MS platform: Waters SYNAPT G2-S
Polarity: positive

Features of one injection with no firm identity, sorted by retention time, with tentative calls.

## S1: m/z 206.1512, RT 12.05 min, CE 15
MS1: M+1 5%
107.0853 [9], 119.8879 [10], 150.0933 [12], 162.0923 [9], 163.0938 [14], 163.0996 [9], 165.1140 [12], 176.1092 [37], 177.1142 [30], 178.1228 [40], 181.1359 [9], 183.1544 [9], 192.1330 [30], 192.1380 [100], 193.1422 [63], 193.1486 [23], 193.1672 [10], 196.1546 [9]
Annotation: Reads as multiply charged ion. Another ion of the same compound would help confirm this. (p = 0.90)

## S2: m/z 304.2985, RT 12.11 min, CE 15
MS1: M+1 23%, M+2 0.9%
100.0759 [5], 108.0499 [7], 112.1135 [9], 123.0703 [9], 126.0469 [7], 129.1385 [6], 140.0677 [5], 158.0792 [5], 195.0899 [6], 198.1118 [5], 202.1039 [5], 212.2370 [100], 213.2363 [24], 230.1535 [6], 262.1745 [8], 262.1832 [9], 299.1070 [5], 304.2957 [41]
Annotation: Tentatively Benzododecinium, CCCCCCCCCCCC[N+](C)(C)Cc1ccccc1 or a related isomer (C21H38N, [M]+). Class: Benzene and substituted derivatives. (p = 0.56).
Peak formulas, by exact mass: m/z 212.2370 C14H30N+ (C7H8 lost)
Ranked candidates for C21H38N [M]+: Benzododecinium, CCCCCCCCCCCC[N+](C)(C)Cc1ccccc1 (0.56); none of these (0.44)

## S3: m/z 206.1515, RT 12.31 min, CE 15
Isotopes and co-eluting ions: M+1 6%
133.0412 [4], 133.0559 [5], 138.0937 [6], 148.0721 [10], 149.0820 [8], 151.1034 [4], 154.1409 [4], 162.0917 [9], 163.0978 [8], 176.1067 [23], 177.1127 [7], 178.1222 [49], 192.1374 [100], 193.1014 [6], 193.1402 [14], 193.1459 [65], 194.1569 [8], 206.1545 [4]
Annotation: Reads as multiply charged ion. Another ion of the same compound would help confirm this. (p = 0.90)

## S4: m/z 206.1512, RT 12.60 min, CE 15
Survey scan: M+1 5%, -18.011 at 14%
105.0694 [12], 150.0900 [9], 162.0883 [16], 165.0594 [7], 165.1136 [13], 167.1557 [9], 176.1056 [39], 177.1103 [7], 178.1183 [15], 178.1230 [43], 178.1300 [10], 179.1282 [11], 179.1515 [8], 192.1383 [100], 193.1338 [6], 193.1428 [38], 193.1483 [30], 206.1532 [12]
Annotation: By mass alone: 165.1136 C8H13N4+.

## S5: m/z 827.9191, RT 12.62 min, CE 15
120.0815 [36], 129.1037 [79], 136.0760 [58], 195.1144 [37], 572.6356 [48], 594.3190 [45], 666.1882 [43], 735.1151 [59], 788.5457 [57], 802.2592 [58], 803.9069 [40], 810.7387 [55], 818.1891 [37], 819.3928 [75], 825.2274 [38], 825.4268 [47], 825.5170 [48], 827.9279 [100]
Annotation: Reads as multiply charged ion. Another ion of the same compound would help confirm this. (p = 0.90) The spectrum may be mixed.

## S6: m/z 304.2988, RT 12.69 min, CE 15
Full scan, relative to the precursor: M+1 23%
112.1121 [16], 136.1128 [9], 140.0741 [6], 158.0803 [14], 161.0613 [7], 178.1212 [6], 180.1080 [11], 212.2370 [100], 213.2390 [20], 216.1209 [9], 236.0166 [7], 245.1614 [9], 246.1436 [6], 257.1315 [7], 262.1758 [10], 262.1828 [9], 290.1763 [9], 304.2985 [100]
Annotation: Tentatively Benzododecinium, CCCCCCCCCCCC[N+](C)(C)Cc1ccccc1 or a related isomer (C21H38N, [M]+). Class: Benzene and substituted derivatives. (p = 0.56).
Peak formulas, by exact mass: m/z 112.1121 C7H14N+ (C14H24 lost); m/z 136.1128 C9H14N+ (C12H24 lost); m/z 212.2370 C14H30N+ (C7H8 lost); m/z 304.2985 C21H38N+ precursor
Ranked candidates for C21H38N [M]+: Benzododecinium, CCCCCCCCCCCC[N+](C)(C)Cc1ccccc1 (0.56); none of these (0.44)

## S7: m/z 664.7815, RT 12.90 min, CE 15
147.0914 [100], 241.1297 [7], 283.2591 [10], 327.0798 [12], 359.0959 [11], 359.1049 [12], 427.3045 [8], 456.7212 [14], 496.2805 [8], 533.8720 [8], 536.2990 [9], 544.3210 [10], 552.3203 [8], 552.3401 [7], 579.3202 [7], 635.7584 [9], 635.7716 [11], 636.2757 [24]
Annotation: By mass alone: 147.0914 C9H11N2+. The spectrum may be mixed.

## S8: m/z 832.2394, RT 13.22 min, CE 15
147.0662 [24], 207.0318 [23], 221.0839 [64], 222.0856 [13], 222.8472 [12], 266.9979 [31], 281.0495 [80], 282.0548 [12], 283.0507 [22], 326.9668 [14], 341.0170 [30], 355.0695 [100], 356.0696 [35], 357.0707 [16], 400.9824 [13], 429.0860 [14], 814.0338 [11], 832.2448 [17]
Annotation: By mass alone: 147.0662 C7H7N4+. The spectrum may be mixed.

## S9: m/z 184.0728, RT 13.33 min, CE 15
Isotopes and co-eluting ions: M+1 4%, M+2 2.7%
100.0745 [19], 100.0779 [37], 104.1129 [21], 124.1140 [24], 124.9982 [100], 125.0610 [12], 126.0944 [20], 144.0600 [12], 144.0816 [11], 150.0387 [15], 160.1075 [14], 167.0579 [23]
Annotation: The ion is C5H15NO4P+. A better scan would help confirm this. Much of the strong signal is not assigned to this ion.

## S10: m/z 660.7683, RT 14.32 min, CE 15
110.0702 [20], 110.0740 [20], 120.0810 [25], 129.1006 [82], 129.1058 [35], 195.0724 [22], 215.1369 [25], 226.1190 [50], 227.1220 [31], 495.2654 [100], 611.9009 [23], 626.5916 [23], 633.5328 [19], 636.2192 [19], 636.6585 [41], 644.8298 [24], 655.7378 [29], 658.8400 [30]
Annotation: By mass alone: 120.0810 C8H10N+. Possible markers: 120.0810 (phenylalanine immonium). The spectrum may be mixed.

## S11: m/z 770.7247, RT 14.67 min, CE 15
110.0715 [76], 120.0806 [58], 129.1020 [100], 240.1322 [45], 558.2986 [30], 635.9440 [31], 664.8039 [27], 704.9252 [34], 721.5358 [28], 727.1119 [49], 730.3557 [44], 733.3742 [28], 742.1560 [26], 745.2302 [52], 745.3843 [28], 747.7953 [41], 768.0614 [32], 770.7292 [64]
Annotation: By mass alone: 129.1020 C6H13N2O+, 120.0806 C8H10N+, 110.0715 C5H8N3+. Possible markers: 120.0806 (phenylalanine immonium), 110.0715 (histidine immonium). The spectrum may be mixed.

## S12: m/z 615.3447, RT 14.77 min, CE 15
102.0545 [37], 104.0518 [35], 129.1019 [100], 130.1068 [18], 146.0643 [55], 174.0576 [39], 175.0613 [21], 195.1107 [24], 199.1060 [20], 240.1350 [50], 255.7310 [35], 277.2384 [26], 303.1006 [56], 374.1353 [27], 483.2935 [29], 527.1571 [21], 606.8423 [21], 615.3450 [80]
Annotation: Reads as multiply charged ion. Another ion of the same compound would help confirm this. (p = 0.90) The spectrum may be mixed.

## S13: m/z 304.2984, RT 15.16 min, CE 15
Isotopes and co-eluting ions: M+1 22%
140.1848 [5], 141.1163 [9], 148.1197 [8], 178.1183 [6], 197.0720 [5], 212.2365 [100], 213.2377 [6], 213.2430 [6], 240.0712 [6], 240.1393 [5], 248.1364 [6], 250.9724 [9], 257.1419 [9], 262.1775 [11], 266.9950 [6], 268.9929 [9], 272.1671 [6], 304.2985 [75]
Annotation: Tentatively Benzododecinium, CCCCCCCCCCCC[N+](C)(C)Cc1ccccc1 or a related isomer (C21H38N, [M]+). Class: Benzene and substituted derivatives. (p = 0.56).
Peak formulas, by exact mass: m/z 212.2365 C14H30N+ (C7H8 lost); m/z 304.2985 C21H38N+ precursor
Ranked candidates for C21H38N [M]+: Benzododecinium, CCCCCCCCCCCC[N+](C)(C)Cc1ccccc1 (0.56); none of these (0.44)

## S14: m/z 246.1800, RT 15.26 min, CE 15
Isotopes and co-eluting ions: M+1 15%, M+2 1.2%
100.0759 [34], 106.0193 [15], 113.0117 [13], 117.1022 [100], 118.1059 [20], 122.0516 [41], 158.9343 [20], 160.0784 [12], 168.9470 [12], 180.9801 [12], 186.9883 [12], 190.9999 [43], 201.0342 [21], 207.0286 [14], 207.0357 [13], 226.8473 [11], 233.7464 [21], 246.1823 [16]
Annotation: By mass alone: 117.1022 C5H13N2O+, 100.0759 C5H10NO+.

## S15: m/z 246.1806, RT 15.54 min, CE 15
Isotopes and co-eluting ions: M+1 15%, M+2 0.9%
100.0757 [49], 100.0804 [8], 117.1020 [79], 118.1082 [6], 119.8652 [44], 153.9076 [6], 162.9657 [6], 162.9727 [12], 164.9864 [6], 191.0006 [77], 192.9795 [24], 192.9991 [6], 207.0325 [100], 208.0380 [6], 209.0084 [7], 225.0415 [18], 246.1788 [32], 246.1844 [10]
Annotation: By mass alone: 117.1020 C5H13N2O+, 100.0757 C5H10NO+.

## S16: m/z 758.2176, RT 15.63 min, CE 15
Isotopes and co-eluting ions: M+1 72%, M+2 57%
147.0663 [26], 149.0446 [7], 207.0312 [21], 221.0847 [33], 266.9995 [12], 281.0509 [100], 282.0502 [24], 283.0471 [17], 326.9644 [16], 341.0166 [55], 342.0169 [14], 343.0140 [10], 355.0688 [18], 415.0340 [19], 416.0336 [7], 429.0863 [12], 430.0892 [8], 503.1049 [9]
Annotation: By mass alone: 149.0446 C5H9O5+, 147.0663 C7H7N4+.

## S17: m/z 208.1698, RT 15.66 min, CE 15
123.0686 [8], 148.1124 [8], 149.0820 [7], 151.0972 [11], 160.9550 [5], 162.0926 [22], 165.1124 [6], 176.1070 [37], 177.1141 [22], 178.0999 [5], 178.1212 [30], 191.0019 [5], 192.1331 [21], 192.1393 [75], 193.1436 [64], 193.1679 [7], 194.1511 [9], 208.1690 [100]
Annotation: Ion formula probably C13H22NO+. A better scan would help confirm this.

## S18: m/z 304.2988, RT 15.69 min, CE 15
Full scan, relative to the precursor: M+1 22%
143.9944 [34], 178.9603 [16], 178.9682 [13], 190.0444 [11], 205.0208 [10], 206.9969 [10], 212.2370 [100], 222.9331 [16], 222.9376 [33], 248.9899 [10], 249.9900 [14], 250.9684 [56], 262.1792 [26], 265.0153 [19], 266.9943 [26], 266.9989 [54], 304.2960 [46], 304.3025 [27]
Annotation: [M]+ of C21H38N; probably Benzododecinium, CCCCCCCCCCCC[N+](C)(C)Cc1ccccc1 or a near isomer. Much of the strong signal is not assigned to this ion.

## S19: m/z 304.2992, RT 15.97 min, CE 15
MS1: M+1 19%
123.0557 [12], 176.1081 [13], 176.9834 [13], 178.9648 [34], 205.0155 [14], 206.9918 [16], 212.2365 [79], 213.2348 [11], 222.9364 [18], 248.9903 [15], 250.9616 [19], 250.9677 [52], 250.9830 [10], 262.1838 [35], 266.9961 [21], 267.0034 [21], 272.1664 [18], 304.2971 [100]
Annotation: Unassigned.

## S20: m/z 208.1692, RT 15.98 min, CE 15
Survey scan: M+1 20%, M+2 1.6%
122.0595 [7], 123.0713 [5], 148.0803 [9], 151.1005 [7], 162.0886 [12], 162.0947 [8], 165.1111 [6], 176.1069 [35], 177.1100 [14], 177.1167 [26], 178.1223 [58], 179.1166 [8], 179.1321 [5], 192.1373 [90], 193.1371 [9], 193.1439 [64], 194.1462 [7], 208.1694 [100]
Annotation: The ion is C13H22NO+. A better scan would help confirm this.

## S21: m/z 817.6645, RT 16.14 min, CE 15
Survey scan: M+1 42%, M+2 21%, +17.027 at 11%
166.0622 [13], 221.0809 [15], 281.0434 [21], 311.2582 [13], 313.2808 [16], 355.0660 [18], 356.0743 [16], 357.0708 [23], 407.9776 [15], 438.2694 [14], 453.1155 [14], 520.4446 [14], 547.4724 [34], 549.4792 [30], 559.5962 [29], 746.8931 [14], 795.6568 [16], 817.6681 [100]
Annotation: The ion is C49H94KO6+. Another ion of the same compound would help confirm this.

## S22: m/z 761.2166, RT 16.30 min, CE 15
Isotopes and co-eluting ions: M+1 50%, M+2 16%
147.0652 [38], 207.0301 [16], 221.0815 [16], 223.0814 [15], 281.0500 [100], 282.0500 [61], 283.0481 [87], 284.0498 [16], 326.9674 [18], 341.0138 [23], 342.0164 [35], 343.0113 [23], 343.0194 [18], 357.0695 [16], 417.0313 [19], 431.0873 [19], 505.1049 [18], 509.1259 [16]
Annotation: By mass alone: 147.0652 C6H11O4+.

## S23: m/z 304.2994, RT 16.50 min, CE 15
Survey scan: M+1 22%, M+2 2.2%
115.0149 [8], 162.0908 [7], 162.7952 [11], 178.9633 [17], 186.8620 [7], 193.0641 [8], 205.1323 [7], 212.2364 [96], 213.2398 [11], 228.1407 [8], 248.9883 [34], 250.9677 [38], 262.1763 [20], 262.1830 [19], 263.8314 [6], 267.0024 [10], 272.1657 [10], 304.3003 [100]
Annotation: Tentatively Benzododecinium, CCCCCCCCCCCC[N+](C)(C)Cc1ccccc1 or a related isomer (C21H38N, [M]+).

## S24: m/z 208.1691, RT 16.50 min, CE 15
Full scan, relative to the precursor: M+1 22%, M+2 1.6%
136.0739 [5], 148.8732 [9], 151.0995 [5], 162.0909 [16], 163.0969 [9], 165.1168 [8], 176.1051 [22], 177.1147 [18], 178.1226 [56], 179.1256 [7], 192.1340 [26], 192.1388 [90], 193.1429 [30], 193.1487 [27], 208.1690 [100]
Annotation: The ion is C13H22NO+. Another ion of the same compound would help confirm this.

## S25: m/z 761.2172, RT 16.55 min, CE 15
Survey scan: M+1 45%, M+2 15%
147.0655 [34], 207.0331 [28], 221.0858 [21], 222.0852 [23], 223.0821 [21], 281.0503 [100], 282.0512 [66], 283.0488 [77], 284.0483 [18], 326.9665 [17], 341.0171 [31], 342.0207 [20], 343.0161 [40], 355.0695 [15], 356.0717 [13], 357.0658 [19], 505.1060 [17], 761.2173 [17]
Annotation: By mass alone: 147.0655 C6H11O4+.
